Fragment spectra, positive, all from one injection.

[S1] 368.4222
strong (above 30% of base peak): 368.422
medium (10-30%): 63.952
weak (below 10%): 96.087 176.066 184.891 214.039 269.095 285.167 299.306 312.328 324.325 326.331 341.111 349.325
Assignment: Best ion formula, uncertain: C25H54N+. This scan alone may not settle the call. RT = 11.5 min

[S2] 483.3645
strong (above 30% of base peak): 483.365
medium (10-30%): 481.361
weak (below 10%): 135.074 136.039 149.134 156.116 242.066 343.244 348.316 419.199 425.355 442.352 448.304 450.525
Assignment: Best ion formula, uncertain: C26H52NaO6+. Another ion of the same compound would help confirm this. RT = 9.7 min

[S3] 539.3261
strong (above 30% of base peak): 441.217 [C24H35NaO4P+ loss of C7H14] 497.281 [C28H43NaO4P+ loss of C3H6] 498.285
medium (10-30%): 181.954 281.296 282.280 539.327 [C31H49NaO4P+ (precursor)]
weak (below 10%): 197.118 299.309 311.293 342.888 442.218 473.873 499.278
Assignment: Ion C31H49NaO4P+, likely [M+Na]+ of C31H49O4P; structure open. Likely class: Organic phosphoric acids and derivatives. Another ion of the same compound would help confirm this. RT = 10.4 min

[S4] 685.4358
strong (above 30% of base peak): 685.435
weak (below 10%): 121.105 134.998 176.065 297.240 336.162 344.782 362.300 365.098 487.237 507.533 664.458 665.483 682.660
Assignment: Best ion formula, uncertain: C42H63NaO4P+. Another ion of the same compound would help confirm this. RT = 8.9 min

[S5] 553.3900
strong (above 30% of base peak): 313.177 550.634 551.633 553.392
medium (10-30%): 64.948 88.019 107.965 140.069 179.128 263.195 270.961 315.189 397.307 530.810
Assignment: Best ion formula, uncertain: C33H54NaO5+. This scan alone may not settle the call. Some main peaks are unassigned, so the spectrum may be mixed. RT = 10.9 min

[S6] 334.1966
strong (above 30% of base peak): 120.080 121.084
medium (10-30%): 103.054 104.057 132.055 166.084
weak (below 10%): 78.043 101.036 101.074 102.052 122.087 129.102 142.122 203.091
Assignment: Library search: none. Formula candidates: C14H28N3O6+ (score 0.11, explains 66%). RT = 1.0 min

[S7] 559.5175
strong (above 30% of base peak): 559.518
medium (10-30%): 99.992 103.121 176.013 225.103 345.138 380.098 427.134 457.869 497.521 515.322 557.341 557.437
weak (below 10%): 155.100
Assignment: Best ion formula, uncertain: C34H68N2NaO2+. Another ion of the same compound would help confirm this. RT = 11.1 min

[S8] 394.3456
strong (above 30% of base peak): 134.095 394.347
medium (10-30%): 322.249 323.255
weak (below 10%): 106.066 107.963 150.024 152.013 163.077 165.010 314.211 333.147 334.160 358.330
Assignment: The ion is C28H44N+. This scan alone may not settle the call. RT = 10.6 min

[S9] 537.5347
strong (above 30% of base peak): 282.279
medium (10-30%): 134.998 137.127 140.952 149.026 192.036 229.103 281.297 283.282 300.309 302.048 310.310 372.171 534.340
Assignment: Best ion formula, uncertain: C34H69N2O2+. RT = 11.0 min

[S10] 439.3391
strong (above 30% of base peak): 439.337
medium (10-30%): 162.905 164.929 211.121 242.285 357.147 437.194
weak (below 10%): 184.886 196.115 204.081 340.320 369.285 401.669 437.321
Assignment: Best ion formula, uncertain: C24H48NaO5+. Another ion of the same compound would help confirm this. RT = 9.7 min

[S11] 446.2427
strong (above 30% of base peak): 147.112 [C6H15N2O2+] 244.165 [C11H22N3O3+]
medium (10-30%): 86.096 [C5H12N+] 104.054 [C4H10NS+] 129.102 [C6H13N2O+] 130.063 [C9H8N+] 130.085 [C6H12NO2+] 141.102 [C7H13N2O+] 183.115 [C14H15+] 187.141 226.155 [C11H20N3O2+] 229.117 [C10H17N2O4+] 244.130 245.169
Assignment: Ion C19H36N5O5S+, likely [M+H]+ of C19H35N5O5S; structure open. Likely class: Polypeptides. This scan alone may not settle the call. RT = 0.5 min.
Structure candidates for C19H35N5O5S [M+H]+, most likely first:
CSCCC(N)C(=O)NC(C)C(=O)N1CCCC1C(=O)NC(CCCCN)C(=O)O (in silico) 19%
other 81%

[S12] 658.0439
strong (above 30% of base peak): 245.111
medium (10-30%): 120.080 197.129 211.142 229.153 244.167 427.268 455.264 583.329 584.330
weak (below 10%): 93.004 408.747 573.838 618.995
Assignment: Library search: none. No formula scored well. RT = 4.7 min

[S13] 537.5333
strong (above 30% of base peak): 282.279 [C18H36NO+] 283.279
medium (10-30%): 281.294 [C18H37N2+] 299.305 [C18H39N2O+] 371.161
weak (below 10%): 119.049 [C8H7O+] 176.015 176.071 184.887 245.159 258.742 300.309 301.133 497.276
Assignment: Best ion formula, uncertain: C34H69N2O2+. RT = 10.5 min.
Structure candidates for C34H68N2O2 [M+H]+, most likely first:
N-[2-(hexadecanoylamino)ethyl]hexadecanamide, CCCCCCCCCCCCCCCC(=O)NCCNC(=O)CCCCCCCCCCCCCCC 38%
other 62%

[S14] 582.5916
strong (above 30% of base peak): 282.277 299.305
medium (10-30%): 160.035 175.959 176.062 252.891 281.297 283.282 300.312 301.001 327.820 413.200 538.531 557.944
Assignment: The ion is C36H76N3O2+. Another ion of the same compound would help confirm this. Some main peaks are unassigned, so the spectrum may be mixed. RT = 10.6 min

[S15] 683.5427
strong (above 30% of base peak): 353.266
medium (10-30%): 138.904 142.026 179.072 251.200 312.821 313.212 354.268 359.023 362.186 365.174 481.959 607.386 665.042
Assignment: The ion is C38H76NaO8+. This scan alone may not settle the call. RT = 8.4 min

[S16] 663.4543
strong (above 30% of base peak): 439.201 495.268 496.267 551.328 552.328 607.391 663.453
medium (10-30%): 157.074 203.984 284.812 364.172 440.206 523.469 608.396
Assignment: Tentatively Tris(2,4-di-tert-butylphenyl)phosphate, CC(C)(C)c1ccc(OP(=O)(Oc2ccc(C(C)(C)C)cc2C(C)(C)C)Oc2ccc(C(C)(C)C)cc2C(C)(C)C)c(C(C)(C)C)c1 (C42H63O4P, [M+H]+). RT = 9.3 min

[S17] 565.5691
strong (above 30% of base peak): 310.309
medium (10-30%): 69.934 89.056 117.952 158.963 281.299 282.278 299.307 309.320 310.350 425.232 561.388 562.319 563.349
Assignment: Best ion formula, uncertain: C36H73N2O2+. This scan alone may not settle the call. Some main peaks are unassigned, so the spectrum may be mixed. RT = 10.9 min

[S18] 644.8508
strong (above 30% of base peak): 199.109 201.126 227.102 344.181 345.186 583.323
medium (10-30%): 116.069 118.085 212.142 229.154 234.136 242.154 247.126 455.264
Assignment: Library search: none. No formula scored well. By mass alone: 118.085 C5H12NO2+, 116.069 C5H10NO2+. RT = 4.7 min

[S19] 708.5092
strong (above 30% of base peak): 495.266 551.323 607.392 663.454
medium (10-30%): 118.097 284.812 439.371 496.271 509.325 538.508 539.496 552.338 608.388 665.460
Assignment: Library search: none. No formula scored well. By mass alone: 118.097 C4H12N3O+. RT = 9.4 min

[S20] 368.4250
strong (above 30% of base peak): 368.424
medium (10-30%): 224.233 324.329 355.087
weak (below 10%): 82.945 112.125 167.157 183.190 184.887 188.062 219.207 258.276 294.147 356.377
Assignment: Best ion formula, uncertain: C25H54N+. This scan alone may not settle the call. RT = 10.0 min

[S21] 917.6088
strong (above 30% of base peak): 415.175 [C23H27O7+] 471.242 527.301 [C31H43O7+] 581.237 [C32H37O10+] 637.302 [C36H45O10+]
medium (10-30%): 260.174 528.305 563.231 582.239 675.364 676.351 693.362 [C40H53O10+] 749.432 788.472
Assignment: Tentatively CC(C)(C)c1cc(CCC(=O)OCC(CO)(COC(=O)CCc2cc(C(C)(C)C)c(O)c(C(C)(C)C)c2)COC(=O)CCc2cc(C(C)(C)C)c(O)c(C(C)(C)C)c2)cc(C(C)(C)C)c1O (C56H84O10, [M+H]+). This scan alone may not settle the call. RT = 10.1 min.
Structure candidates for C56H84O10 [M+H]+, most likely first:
CC(C)(C)c1cc(CCC(=O)OCC(CO)(COC(=O)CCc2cc(C(C)(C)C)c(O)c(C(C)(C)C)c2)COC(=O)CCc2cc(C(C)(C)C)c(O)c(C(C)(C)C)c2)cc(C(C)(C)C)c1O 67%
other 33%

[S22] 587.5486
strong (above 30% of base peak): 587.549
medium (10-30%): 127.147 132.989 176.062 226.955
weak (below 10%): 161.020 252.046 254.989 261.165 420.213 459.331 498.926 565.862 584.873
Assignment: Best ion formula, uncertain: C36H72N2NaO2+. Another ion of the same compound would help confirm this. RT = 10.9 min

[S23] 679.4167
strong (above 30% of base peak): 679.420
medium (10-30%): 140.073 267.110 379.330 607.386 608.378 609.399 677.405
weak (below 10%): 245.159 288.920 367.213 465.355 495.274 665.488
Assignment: Best ion formula, uncertain: C39H60NaO8+. Another ion of the same compound would help confirm this. RT = 8.6 min

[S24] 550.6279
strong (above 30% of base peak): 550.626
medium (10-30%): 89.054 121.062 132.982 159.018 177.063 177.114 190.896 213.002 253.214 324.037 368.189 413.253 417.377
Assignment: Best ion formula, uncertain: C38H80N+. Some main peaks are unassigned, so the spectrum may be mixed. RT = 10.6 min

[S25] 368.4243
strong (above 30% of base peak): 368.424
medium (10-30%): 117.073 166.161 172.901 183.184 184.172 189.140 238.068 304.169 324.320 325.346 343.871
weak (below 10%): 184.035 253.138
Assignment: Best ion formula, uncertain: C25H54N+. This scan alone may not settle the call. Some main peaks are unassigned, so the spectrum may be mixed. RT = 9.4 min

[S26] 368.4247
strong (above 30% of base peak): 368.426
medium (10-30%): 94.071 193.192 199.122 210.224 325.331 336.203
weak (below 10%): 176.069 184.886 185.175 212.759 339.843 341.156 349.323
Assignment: Best ion formula, uncertain: C25H54N+. This scan alone may not settle the call. RT = 11.0 min

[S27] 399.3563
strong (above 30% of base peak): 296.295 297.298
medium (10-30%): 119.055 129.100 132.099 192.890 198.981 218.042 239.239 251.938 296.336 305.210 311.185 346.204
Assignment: The ion is C23H47N2O3+. This scan alone may not settle the call. Some main peaks are unassigned, so the spectrum may be mixed. RT = 6.7 min

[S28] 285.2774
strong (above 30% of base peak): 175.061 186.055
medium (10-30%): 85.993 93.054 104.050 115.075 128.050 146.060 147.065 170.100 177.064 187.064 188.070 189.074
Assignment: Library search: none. No formula scored well. RT = 9.7 min

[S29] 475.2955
strong (above 30% of base peak): 251.045 [C12H12O4P+] 307.107 [C16H20O4P+ loss of C12H24] 363.171 [C20H28O4P+ loss of C8H16]
medium (10-30%): 121.119 129.046 131.082 203.179 [C15H23+] 252.049 266.172 307.147 [C17H24O3P+ loss of C11H20O] 308.111 364.173 365.171 473.318
Assignment: Ion C28H44O4P+, likely [M+H]+ of C28H43O4P; structure open. This scan alone may not settle the call. RT = 8.4 min.
Structure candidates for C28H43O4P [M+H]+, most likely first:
CC(C)(C)CC(C)(C)c1ccc(OP(=O)(O)Oc2ccc(C(C)(C)CC(C)(C)C)cc2)cc1 24%
bis(4-octylphenyl) hydrogen phosphate, CCCCCCCCc1ccc(OP(=O)(O)Oc2ccc(CCCCCCCC)cc2)cc1 3%
bis(2,4-ditert-butylphenyl) hydrogen phosphate, CC(C)(C)c1ccc(OP(=O)(O)Oc2ccc(C(C)(C)C)cc2C(C)(C)C)c(C(C)(C)C)c1 3%
other 70%

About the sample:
Source given for the study: Homo sapiens
Mass spectrometer: maXis
Preparation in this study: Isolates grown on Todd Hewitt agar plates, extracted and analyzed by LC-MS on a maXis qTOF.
Medium: Todd Hewitt agar
Material: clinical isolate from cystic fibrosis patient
Dataset: CF Strains Todd Hewitt Agar
Tags: Cystic fibrosis, bacterial isolates
